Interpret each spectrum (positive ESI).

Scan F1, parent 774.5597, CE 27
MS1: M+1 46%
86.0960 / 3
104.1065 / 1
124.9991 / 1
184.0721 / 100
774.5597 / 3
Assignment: Probably PC 34:2;O, C42H80NO9P, as [M+H]+. Estimated probability 0.86. RT = 9.5 min

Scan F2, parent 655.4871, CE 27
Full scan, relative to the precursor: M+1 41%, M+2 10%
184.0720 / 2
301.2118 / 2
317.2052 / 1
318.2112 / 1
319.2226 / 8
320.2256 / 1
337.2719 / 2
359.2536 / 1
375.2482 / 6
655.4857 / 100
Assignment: Tentative composition C39H68NaO6+. Estimated probability 0.65. RT = 9.5 min

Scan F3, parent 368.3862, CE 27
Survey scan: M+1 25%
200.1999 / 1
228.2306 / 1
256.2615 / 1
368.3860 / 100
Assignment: Fragments: 256.2615 C16H34NO+, 228.2306 C14H30NO+, 200.1999 C12H26NO+. [M+H]+ of C24H49NO; a weak lead is N-octylhexadecanamide, CCCCCCCCCCCCCCCC(=O)NCCCCCCCC or something close to it. Class: Fatty Acyls. Estimated probability 0.51. RT = 9.5 min.
Structure candidates for C24H49NO [M+H]+, most likely first: 0.27 N-dodecyldodecanamide, CCCCCCCCCCCCNC(=O)CCCCCCCCCCC; 0.16 N-octylhexadecanamide, CCCCCCCCCCCCCCCC(=O)NCCCCCCCC; 0.10 N-decyltetradecanamide, CCCCCCCCCCCCCC(=O)NCCCCCCCCCC; 0.47 not listed

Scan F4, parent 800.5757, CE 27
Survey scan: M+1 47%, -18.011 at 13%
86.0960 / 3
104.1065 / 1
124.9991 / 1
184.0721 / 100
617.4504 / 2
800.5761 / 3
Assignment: Tentative composition C44H83NO9P+. Class: Glycerophospholipids. Estimated probability 0.88. RT = 9.5 min

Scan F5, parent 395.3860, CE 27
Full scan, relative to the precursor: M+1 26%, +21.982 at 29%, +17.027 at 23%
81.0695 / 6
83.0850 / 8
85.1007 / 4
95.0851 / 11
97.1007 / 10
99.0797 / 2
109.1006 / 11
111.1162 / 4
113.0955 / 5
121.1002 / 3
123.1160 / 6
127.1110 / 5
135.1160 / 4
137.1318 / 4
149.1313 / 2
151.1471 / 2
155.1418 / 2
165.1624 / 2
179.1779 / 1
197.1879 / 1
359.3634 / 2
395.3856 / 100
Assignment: Precursor loses 2 H2O to 359.3634. Assigned ions: 123.1160 C9H15+, 109.1006 C8H13+, 97.1007 C7H13+, 95.0851 C7H11+, 83.0850 C6H11+, 81.0695 C6H9+. Tentatively the lipid FA 26:1 (C26H50O2, [M+H]+). Estimated probability 0.67. RT = 9.6 min

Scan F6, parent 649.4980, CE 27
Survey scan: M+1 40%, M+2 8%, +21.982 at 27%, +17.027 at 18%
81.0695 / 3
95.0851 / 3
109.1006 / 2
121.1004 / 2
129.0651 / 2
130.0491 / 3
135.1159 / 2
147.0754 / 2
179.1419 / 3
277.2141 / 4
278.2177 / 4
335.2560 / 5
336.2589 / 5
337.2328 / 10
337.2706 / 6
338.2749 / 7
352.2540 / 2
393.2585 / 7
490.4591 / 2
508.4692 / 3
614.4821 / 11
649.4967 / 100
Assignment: Fragment formulas: 393.2585 C21H38NaO5+, 179.1419 C12H19O+, 95.0851 C7H11+. Tentative composition C37H70NaO7+. RT = 9.6 min

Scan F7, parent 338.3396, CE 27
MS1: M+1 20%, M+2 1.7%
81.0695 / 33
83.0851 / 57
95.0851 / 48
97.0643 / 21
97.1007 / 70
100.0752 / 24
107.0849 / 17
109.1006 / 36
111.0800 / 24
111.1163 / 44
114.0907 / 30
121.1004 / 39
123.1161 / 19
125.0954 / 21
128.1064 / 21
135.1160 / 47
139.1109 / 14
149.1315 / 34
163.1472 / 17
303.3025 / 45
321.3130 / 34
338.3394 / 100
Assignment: Precursor loses NH3 to 321.3130, H2O + NH3 to 303.3025. Ion C22H44NO+, likely [M+H]+ of C22H43NO; structure open. Class: Fatty Acyls. Estimated probability 0.98. RT = 9.6 min

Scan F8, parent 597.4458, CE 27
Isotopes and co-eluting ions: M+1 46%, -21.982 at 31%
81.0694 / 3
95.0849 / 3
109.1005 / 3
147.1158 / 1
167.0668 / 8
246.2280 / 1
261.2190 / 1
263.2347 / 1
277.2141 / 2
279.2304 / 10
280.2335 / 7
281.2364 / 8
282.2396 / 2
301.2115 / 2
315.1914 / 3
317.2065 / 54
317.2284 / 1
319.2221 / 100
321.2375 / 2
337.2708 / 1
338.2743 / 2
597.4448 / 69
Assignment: Ion C36H62NaO5+, likely [M+Na]+ of C36H62O5; structure open. This ion alone may not settle the call. Estimated probability 0.70. RT = 9.6 min

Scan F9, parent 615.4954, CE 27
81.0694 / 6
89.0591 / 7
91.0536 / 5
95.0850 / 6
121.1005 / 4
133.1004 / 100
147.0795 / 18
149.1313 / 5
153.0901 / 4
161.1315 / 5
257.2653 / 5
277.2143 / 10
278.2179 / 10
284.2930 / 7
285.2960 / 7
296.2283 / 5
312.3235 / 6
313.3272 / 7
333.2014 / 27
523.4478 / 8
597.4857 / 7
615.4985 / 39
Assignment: Tentative composition C39H67O5+. The spectrum may be mixed. RT = 9.6 min

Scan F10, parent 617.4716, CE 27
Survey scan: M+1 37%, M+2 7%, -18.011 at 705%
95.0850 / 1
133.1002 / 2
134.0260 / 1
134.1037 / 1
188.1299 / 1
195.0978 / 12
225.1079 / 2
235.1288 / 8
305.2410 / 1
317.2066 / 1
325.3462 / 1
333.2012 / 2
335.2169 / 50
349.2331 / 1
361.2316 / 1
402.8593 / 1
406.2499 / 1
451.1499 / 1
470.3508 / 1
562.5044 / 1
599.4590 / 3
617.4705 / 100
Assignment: Ion C36H66NaO6+, likely [M+Na]+ of C36H66O6; structure open. Class: Fatty Acyls. Estimated probability 0.88. RT = 9.6 min

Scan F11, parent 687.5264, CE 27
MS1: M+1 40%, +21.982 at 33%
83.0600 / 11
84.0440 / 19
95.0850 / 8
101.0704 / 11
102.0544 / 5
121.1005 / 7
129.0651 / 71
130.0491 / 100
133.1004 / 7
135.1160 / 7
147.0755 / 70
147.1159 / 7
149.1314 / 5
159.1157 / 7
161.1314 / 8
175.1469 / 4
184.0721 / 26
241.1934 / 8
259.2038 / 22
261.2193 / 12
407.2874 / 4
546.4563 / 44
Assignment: [M+H]+ of C41H70N2O6; a weak lead is CCCCCC=CCC=CCCCCCCCC(=O)OC(C)CCCC=CCC=CCCCCCCCC(=O)NC(CCC(N)=O)C(=O)O or something close to it. Class: Carboxylic acids and derivatives. This scan alone may not settle the call. Estimated probability 0.52. RT = 9.6 min.
Structure candidates for C41H70N2O6 [M+H]+, most likely first: 0.34 CCCCCC=CCC=CCCCCCCCC(=O)OC(C)CCCC=CCC=CCCCCCCCC(=O)NC(CCC(N)=O)C(=O)O; 0.03 CCCCCC=CCC=CCCCCCCCC(=O)OC(C=CCC=CCCCCC)CCCCCCC(=O)NC(CCC(N)=O)C(=O)O (in silico); 0.63 not listed

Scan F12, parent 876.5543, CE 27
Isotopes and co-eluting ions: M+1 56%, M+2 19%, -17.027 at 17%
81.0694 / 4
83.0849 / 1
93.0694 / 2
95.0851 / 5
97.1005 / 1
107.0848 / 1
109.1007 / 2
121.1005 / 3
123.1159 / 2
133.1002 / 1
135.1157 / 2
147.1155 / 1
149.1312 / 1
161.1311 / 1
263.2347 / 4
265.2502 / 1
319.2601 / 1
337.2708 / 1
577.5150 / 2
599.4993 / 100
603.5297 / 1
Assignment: Tentatively the lipid PI 36:4 (C45H79O13P, [M+NH4]+). Estimated probability 0.56. RT = 9.6 min

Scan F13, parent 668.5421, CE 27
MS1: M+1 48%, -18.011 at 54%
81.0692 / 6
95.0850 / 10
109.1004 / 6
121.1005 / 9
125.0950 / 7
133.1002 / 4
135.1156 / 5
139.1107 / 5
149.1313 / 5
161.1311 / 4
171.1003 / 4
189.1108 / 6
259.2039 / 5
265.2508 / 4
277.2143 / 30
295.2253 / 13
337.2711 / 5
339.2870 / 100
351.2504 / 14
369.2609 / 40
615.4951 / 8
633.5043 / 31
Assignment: Precursor loses H2O + NH3 to 633.5043. Tentative composition C39H74NO7+. RT = 9.6 min

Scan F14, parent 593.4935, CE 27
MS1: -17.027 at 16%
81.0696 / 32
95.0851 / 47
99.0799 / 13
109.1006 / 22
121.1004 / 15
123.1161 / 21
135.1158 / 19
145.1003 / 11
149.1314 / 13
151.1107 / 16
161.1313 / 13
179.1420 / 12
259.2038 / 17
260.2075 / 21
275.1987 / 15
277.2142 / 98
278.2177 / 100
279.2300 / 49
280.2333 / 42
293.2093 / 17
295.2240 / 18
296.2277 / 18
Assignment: Tentative composition C36H66NO5+. What was isolated is the M+1 isotope of that ion. Estimated probability 0.60. RT = 9.6 min

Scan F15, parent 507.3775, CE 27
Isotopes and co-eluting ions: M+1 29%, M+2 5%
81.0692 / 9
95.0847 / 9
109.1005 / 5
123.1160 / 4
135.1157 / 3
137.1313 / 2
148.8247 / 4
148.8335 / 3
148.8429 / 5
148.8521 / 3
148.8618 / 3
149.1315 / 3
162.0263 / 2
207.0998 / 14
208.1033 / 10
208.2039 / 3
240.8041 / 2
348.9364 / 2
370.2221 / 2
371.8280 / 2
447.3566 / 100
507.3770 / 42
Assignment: Precursor loses C2H4O2 to 447.3566. Main product ions: 207.0998 C12H15O3+, 81.0692 C6H9+. Ion C32H52NaO3+, likely [M+Na]+ of C32H52O3; structure open. Class: Prenol lipids. Estimated probability 0.79. RT = 9.6 min

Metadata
Organism or sample type: Helicoverpa armigera
MS platform: Thermo Fusion Tribrid Orbitrap
Time: mid response (12-24 h)
Material: whole larvae
Treatment: artificial diet (control)
Method: positive mode
Medium: artificial diet
Sample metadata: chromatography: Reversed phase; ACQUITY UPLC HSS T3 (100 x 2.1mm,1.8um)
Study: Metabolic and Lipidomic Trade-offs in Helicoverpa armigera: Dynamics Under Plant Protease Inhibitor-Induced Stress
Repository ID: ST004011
